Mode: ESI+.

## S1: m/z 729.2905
564.2308:12 563.2277:30[C32H35O9+] 415.1810:7[C16H31O12+] 407.8961:2 337.1711:2 267.1274:1 202.1881:1 163.1116:42[C11H15O+] 159.0814:4[C11H11O+] 149.0615:11 121.0658:2 108.0527:11 107.0494:100[C7H7O+] 83.0496:18[C5H7O+]
ID: Tentatively O=C(CCc1ccc(O)cc1)OCC(COC(=O)CCc1ccc(O)cc1)(COC(=O)CCc1ccc(O)cc1)COC(=O)CCc1ccc(O)cc1 (C41H44O12, [M+H]+). It comes off at 416 s.
Candidates for C41H44O12 [M+H]+, with the chance of each: 65% O=C(CCc1ccc(O)cc1)OCC(COC(=O)CCc1ccc(O)cc1)(COC(=O)CCc1ccc(O)cc1)COC(=O)CCc1ccc(O)cc1 | 35% other

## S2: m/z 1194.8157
731.4133:19 729.2892:16 675.3514:21 619.2891:25 564.2298:16 563.2265:51 415.1742:10 220.1772:14 219.1739:100[C15H23O+ (*Cc1cc(C(C)(C)C)c(O)c(C(C)(C)C)c1)] 205.1219:12[C13H17O2+] 163.1114:45[C11H15O+] 149.0595:12[C9H9O2+] 107.0493:23[C7H7O+ hydroxybenzyl] 83.0496:11[C5H7O+]
ID: [M+NH4]+ of C73H108O12, probably Antioxidant 1010, CC(C)(C)c1cc(CCC(=O)OCC(COC(=O)CCc2cc(C(C)(C)C)c(O)c(C(C)(C)C)c2)(COC(=O)CCc2cc(C(C)(C)C)c(O)c(C(C)(C)C)c2)COC(=O)CCc2cc(C(C)(C)C)c(O)c(C(C)(C)C)c2)cc(C(C)(C)C)c1O. It comes off at 417 s.
Candidates for C73H108O12 [M+NH4]+, with the chance of each: 84% Antioxidant 1010, CC(C)(C)c1cc(CCC(=O)OCC(COC(=O)CCc2cc(C(C)(C)C)c(O)c(C(C)(C)C)c2)(COC(=O)CCc2cc(C(C)(C)C)c(O)c(C(C)(C)C)c2)COC(=O)CCc2cc(C(C)(C)C)c(O)c(C(C)(C)C)c2)cc(C(C)(C)C)c1O | 16% other

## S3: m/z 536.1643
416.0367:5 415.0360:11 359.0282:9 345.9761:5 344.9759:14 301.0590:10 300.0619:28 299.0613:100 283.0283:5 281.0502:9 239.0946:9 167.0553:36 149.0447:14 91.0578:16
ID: Reads as siloxane background ion. It comes off at 417 s.

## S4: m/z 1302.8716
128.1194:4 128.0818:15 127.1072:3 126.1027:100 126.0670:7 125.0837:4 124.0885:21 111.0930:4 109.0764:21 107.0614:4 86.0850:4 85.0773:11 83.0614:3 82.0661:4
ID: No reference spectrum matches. No confident formula. Low-mass fragments fit 128.0818 C5H10N3O+, 126.1027 C6H12N3+, 109.0764 C6H9N2+. It comes off at 419 s.

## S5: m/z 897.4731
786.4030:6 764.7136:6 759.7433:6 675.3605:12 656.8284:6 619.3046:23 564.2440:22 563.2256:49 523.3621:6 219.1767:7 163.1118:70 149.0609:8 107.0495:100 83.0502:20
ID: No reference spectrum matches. No confident formula. Low-mass fragments fit 163.1118 C11H15O+, 107.0495 C7H7O+. It comes off at 420 s.

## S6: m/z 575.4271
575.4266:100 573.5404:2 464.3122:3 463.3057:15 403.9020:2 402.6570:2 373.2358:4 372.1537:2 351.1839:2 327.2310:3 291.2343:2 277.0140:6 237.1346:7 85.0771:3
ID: Tentative composition C33H60NaO6+. It comes off at 425 s.

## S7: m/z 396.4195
396.4194:100[C26H54NO+ precursor] 379.3174:1 350.2408:1 284.2977:3 232.1364:1 206.1183:2 193.1251:1 172.1715:1 149.0245:1 144.1379:9[C8H18NO+] 102.0925:2[C5H12NO+] 88.0766:1[C4H10NO+] 87.0931:1
ID: Likely N-octadecyloctanamide, CCCCCCCCCCCCCCCCCCNC(=O)CCCCCCC or a close isomer (C26H53NO, [M+H]+). Class: Fatty Acyls. A better scan would help confirm this. It comes off at 425 s.
Candidates for C26H53NO [M+H]+, with the chance of each: 72% N-octadecyloctanamide, CCCCCCCCCCCCCCCCCCNC(=O)CCCCCCC | 28% other

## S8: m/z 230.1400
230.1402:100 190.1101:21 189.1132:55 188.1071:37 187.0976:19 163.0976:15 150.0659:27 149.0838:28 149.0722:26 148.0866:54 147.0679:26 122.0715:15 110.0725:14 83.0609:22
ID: Tentative composition C12H16N5+. Another ion of the same compound would help confirm this. It comes off at 430 s.

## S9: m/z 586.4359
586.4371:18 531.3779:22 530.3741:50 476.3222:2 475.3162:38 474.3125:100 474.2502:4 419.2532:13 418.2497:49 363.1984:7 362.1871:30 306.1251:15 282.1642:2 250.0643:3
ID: Ion C36H61NO3P+, likely [M+H]+ of C36H60NO3P; structure open. It comes off at 432 s.

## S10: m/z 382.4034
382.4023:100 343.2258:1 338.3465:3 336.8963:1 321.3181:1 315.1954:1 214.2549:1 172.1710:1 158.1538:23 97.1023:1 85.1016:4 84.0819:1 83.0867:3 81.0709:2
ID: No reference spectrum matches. Ranked ion formulas (unconfirmed): C25H52NO+ (33% of fragment height). If right, neutral C25H51NO, [M+H]+. Assuming C25H52NO+: assigned ions: 158.1538 C9H20NO+, 85.1016 C6H13+, 84.0819 C5H10N+, 81.0709 C6H9+. It comes off at 433 s.

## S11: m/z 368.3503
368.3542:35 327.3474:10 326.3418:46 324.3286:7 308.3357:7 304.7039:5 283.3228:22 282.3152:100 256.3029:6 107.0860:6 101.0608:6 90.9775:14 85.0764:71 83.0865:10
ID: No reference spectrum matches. No confident formula. Mass differences fit C2H2O to 326.3418. Low-mass fragments fit 107.0860 C8H11+, 85.0764 C4H9N2+. It comes off at 434 s.

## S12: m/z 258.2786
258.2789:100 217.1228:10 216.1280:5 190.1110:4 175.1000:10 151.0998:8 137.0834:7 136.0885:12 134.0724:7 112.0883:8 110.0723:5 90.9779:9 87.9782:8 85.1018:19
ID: Tentative composition C16H36NO+. A better scan would help confirm this. It comes off at 442 s.

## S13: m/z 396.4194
396.4193:100[C26H54NO+ precursor] 380.3244:3 379.3176:4 200.2033:2 184.0053:2 172.1694:19[C10H22NO+] 164.0952:2 158.9665:2 149.0252:2 124.9253:1 107.9682:2 90.9780:3 85.1021:3[C6H13+] 83.0864:2[C6H11+]
ID: Tentatively N-hexadecyldecanamide, CCCCCCCCCCCCCCCCNC(=O)CCCCCCCCC or a related isomer (C26H53NO, [M+H]+). It comes off at 455 s.
Candidates for C26H53NO [M+H]+, with the chance of each: 21% N-hexadecyldecanamide, CCCCCCCCCCCCCCCCNC(=O)CCCCCCCCC | 5% N,N-dimethyltetracosanamide, CCCCCCCCCCCCCCCCCCCCCCCC(=O)N(C)C | 3% amylamine-C21:0, CCCCCCCCCCCCCCCCCCCCC(=O)NCCCCC | 71% other

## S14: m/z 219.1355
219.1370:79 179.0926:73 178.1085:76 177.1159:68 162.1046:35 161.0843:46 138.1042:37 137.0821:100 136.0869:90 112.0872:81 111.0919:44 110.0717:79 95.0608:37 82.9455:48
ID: Tentative composition C10H15N6+. A better scan would help confirm this. It comes off at 455 s.

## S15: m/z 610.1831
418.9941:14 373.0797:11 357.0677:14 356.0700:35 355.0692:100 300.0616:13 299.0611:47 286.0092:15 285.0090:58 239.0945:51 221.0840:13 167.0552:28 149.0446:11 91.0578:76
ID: Reads as siloxane background ion. It comes off at 460 s.

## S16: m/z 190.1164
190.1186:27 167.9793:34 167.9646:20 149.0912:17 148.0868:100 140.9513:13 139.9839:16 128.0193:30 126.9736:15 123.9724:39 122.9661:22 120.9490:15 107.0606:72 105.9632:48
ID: The ion is C10H13N4+. What was isolated is the M+1 isotope of that ion. It comes off at 471 s.

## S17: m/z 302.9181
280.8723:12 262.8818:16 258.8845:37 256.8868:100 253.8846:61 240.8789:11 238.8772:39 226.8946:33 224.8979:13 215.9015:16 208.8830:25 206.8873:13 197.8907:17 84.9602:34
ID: Reads as inorganic or metal-containing ion. It comes off at 473 s.

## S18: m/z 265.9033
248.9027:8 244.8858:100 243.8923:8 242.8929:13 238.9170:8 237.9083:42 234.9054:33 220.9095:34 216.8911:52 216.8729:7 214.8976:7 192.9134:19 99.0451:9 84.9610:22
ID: Reads as inorganic or metal-containing ion. It comes off at 488 s.

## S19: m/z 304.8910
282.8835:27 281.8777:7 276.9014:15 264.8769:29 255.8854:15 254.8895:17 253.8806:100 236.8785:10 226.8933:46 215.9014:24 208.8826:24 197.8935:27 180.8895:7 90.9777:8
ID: Reads as inorganic or metal-containing ion. It comes off at 488 s.

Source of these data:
Mass spectrometer: Q Exactive
Study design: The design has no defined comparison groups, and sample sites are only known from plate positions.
This injection: run type: blank; method: Q Exactive, data-dependent MS/MS
Title: Wide MS Course Human Habitat Group 1
